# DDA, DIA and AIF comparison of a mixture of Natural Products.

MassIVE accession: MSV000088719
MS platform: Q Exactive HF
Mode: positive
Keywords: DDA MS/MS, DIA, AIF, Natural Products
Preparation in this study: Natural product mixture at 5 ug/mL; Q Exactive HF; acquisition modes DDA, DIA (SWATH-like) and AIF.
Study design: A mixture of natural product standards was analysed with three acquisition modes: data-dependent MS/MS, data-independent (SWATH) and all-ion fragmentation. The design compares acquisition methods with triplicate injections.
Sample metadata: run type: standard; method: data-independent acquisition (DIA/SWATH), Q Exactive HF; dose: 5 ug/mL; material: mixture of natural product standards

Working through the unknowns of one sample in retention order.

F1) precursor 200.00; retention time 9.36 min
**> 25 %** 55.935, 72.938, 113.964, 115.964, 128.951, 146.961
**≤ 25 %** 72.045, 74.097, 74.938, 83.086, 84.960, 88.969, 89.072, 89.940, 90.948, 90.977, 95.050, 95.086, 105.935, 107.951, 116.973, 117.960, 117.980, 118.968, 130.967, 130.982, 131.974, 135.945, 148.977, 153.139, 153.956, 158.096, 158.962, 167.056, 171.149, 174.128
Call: Likely inorganic or metal-containing ion. This scan alone may not settle the call. Confidence 0.78.

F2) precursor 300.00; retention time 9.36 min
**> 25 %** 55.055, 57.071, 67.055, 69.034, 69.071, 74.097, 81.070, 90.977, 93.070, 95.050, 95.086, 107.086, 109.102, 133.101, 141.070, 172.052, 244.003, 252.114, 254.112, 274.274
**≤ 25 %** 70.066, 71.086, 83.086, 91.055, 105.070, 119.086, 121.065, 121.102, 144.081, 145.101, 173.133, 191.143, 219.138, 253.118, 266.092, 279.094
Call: Fragments with one fitting formula: 95.086 C7H11+, 95.050 C6H7O+, 93.070 C7H9+, 91.055 C7H7+, 83.086 C6H11+, 81.070 C6H9+, 74.097 C4H12N+, 69.071 C5H9+, 69.034 C4H5O+, 67.055 C5H7+. Often a marker: 91.055 (benzyl or tropylium); isomers are possible.

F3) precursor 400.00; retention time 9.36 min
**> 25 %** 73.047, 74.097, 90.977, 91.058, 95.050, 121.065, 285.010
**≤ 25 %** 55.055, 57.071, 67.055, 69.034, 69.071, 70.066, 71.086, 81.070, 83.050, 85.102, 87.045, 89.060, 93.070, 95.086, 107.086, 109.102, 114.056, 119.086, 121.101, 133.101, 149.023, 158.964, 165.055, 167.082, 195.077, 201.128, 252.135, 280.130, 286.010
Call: Fragments with one fitting formula: 167.082 C8H11N2O2+, 133.101 C10H13+, 121.101 C9H13+, 121.065 C8H9O+, 119.086 C9H11+, 114.056 C5H8NO2+, 109.102 C8H13+, 107.086 C8H11+, 95.086 C7H11+, 95.050 C6H7O+, 93.070 C7H9+, 89.060 C4H9O2+, 87.045 C4H7O2+, 85.102 C6H13+, 83.050 C5H7O+, 81.070 C6H9+, 74.097 C4H12N+, 71.086 C5H11+, 69.034 C4H5O+.

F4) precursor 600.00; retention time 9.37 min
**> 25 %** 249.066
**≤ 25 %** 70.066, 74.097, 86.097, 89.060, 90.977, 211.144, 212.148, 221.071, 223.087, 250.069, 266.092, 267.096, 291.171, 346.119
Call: Fragments with one fitting formula: 74.097 C4H12N+, 70.066 C4H8N+.

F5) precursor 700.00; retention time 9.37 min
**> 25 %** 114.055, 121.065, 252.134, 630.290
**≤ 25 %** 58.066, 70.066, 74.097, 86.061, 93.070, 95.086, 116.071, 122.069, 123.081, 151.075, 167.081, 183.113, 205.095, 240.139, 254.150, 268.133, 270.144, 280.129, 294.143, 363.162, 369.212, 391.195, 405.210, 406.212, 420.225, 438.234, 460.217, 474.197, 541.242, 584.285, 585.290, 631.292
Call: Fragments with one fitting formula: 167.081 C8H11N2O2+, 123.081 C8H11O+, 121.065 C8H9O+, 116.071 C5H10NO2+, 114.055 C5H8NO2+, 95.086 C7H11+, 93.070 C7H9+, 86.061 C4H8NO+, 74.097 C4H12N+, 70.066 C4H8N+. Often a marker: 70.066 (proline immonium); isomers are possible.

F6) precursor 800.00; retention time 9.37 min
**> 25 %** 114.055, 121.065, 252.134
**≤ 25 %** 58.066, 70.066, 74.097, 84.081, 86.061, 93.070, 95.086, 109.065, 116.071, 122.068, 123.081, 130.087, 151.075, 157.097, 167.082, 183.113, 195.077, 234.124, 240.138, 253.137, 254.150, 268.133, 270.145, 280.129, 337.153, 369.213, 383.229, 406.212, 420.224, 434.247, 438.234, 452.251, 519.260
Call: Fragments with one fitting formula: 167.082 C8H11N2O2+, 157.097 C7H13N2O2+, 130.087 C6H12NO2+, 123.081 C8H11O+, 121.065 C8H9O+, 116.071 C5H10NO2+, 114.055 C5H8NO2+, 109.065 C7H9O+, 95.086 C7H11+, 93.070 C7H9+, 86.061 C4H8NO+, 84.081 C5H10N+, 74.097 C4H12N+, 70.066 C4H8N+. Often a marker: 70.066 (proline immonium); isomers are possible.

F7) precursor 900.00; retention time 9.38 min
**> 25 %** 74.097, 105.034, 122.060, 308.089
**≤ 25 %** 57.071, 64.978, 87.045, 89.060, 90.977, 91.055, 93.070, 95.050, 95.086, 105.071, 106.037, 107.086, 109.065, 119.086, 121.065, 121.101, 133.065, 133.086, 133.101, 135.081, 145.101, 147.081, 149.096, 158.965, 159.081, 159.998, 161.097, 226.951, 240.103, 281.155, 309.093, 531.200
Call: Fragments with one fitting formula: 149.096 C10H13O+, 133.086 C6H13O3+, 122.060 C7H8NO+, 121.065 C8H9O+, 119.086 C9H11+, 109.065 C7H9O+, 107.086 C8H11+, 105.071 C8H9+, 95.050 C6H7O+, 93.070 C7H9+, 89.060 C4H9O2+, 74.097 C4H12N+.

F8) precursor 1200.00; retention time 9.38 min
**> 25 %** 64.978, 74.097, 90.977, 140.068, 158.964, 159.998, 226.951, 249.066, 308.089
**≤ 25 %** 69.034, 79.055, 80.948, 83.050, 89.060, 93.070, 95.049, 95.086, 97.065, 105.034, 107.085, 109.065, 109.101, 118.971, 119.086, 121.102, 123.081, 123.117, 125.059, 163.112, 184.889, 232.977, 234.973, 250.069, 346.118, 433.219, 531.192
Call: Fragments with one fitting formula: 163.112 C11H15O+, 123.117 C9H15+, 123.081 C8H11O+, 121.102 C9H13+, 119.086 C9H11+, 109.101 C8H13+, 109.065 C7H9O+, 107.085 C8H11+, 97.065 C6H9O+, 95.086 C7H11+, 95.049 C6H7O+, 93.070 C7H9+, 89.060 C4H9O2+, 83.050 C5H7O+, 79.055 C6H7+, 74.097 C4H12N+, 69.034 C4H5O+.

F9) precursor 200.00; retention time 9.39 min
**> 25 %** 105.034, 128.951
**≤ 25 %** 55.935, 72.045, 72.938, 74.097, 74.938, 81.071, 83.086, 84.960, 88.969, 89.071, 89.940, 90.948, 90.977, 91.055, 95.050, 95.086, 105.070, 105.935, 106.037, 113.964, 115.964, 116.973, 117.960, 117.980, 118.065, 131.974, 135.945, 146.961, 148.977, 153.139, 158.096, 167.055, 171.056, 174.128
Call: Likely inorganic or metal-containing ion. This scan alone may not settle the call. Confidence 0.78.

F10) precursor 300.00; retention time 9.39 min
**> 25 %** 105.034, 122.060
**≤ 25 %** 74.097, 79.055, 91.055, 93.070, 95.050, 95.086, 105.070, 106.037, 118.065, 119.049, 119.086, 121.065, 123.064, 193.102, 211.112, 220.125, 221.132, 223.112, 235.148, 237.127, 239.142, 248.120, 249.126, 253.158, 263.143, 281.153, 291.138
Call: Fragments with one fitting formula: 91.055 C7H7+.

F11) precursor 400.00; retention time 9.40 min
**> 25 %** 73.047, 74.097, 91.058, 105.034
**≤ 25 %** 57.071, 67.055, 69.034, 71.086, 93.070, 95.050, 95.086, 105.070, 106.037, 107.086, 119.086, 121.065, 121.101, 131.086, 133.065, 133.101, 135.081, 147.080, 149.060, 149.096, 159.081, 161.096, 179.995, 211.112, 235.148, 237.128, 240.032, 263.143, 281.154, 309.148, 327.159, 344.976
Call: Fragments with one fitting formula: 149.096 C10H13O+, 135.081 C9H11O+, 133.101 C10H13+, 131.086 C10H11+, 121.101 C9H13+, 121.065 C8H9O+, 119.086 C9H11+, 107.086 C8H11+, 105.070 C8H9+, 95.086 C7H11+, 95.050 C6H7O+, 93.070 C7H9+, 74.097 C4H12N+, 71.086 C5H11+, 69.034 C4H5O+, 67.055 C5H7+.

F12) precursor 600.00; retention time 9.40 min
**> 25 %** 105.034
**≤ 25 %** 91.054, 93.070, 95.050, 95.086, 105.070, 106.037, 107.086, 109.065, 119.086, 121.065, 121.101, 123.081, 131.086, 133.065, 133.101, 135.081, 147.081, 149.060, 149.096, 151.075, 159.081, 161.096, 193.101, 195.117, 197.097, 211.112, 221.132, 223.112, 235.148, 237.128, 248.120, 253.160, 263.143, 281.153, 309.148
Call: Fragments with one fitting formula: 149.096 C10H13O+, 135.081 C9H11O+, 133.101 C10H13+, 131.086 C10H11+, 123.081 C8H11O+, 121.101 C9H13+, 121.065 C8H9O+, 119.086 C9H11+, 109.065 C7H9O+, 107.086 C8H11+, 105.070 C8H9+, 95.050 C6H7O+, 93.070 C7H9+, 91.054 C7H7+.

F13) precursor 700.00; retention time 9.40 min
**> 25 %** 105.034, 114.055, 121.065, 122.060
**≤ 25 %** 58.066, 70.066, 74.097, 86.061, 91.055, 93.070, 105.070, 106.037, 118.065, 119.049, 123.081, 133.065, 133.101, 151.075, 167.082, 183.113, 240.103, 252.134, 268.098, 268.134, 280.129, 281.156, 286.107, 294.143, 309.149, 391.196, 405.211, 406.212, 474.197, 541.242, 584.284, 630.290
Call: Fragments with one fitting formula: 167.082 C8H11N2O2+, 133.101 C10H13+, 123.081 C8H11O+, 122.060 C7H8NO+, 121.065 C8H9O+, 118.065 C8H8N+, 114.055 C5H8NO2+, 105.070 C8H9+, 93.070 C7H9+, 91.055 C7H7+, 86.061 C4H8NO+, 74.097 C4H12N+, 70.066 C4H8N+. Often a marker: 91.055 (benzyl or tropylium); isomers are possible.

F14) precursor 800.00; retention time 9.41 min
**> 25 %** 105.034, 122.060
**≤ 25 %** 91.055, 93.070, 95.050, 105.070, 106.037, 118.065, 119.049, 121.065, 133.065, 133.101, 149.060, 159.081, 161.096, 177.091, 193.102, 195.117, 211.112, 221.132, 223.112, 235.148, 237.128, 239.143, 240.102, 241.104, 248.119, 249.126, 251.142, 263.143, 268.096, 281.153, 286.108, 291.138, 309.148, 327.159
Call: Fragments with one fitting formula: 122.060 C7H8NO+, 121.065 C8H9O+, 118.065 C8H8N+, 91.055 C7H7+.

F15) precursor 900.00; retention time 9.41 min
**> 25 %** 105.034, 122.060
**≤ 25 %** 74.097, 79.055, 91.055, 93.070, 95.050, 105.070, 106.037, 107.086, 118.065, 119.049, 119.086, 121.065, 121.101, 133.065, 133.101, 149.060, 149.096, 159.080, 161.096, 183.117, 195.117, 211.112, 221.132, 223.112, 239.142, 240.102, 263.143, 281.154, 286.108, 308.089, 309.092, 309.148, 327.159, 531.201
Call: Fragments with one fitting formula: 122.060 C7H8NO+, 118.065 C8H8N+, 105.070 C8H9+, 95.050 C6H7O+, 91.055 C7H7+, 74.097 C4H12N+.
